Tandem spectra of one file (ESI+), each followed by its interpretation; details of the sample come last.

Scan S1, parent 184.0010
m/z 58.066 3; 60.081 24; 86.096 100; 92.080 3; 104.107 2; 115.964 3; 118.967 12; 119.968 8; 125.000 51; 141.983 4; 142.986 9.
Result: Reads as inorganic or metal-containing ion. Eluted at 914 s.

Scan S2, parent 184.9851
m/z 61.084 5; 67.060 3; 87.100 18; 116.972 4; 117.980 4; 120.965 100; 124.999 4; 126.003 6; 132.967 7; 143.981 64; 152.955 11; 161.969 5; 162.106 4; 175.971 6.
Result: Reads as inorganic or metal-containing ion. Eluted at 917 s.

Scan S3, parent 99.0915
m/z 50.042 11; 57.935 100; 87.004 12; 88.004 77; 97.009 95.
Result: Best ion formula, uncertain: C5H11N2+. Some main peaks are unassigned, so the spectrum may be mixed. Eluted at 918 s.

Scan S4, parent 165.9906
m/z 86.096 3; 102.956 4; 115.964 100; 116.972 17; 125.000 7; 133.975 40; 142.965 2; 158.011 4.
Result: Reads as inorganic or metal-containing ion. Eluted at 919 s.

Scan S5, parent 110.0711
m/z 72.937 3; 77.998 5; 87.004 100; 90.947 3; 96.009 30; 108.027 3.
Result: Best ion formula, uncertain: C5H8N3+. This scan alone may not settle the call. Some main peaks are unassigned, so the spectrum may be mixed. Eluted at 932 s.

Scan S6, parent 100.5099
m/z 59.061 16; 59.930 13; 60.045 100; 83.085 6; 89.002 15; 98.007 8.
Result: No confident formula. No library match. Eluted at 934 s.

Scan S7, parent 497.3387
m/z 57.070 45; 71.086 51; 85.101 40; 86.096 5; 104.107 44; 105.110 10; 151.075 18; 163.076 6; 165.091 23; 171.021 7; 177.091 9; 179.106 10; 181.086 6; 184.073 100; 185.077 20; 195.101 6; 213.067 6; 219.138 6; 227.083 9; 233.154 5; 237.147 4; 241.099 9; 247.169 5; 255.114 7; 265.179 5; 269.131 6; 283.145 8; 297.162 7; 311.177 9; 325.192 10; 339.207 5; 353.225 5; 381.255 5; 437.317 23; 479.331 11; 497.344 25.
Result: Precursor loses C2H4O2 to 437.317. Low-mass fragments fit 104.107 C5H14NO+, 86.096 C5H12N+, 85.101 C6H13+, 71.086 C5H11+, 57.070 C4H9+. No confident formula. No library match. Eluted at 938 s.

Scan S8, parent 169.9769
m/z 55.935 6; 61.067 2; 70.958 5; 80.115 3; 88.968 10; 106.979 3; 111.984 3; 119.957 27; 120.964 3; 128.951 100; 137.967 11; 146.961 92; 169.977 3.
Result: Reads as inorganic or metal-containing ion. Eluted at 939 s.

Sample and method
Species: Homo sapiens
Method: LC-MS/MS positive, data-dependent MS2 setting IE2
Material: meconium
Data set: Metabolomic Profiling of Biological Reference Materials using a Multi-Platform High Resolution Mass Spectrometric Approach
Tags: Metabolomics, Biofluid
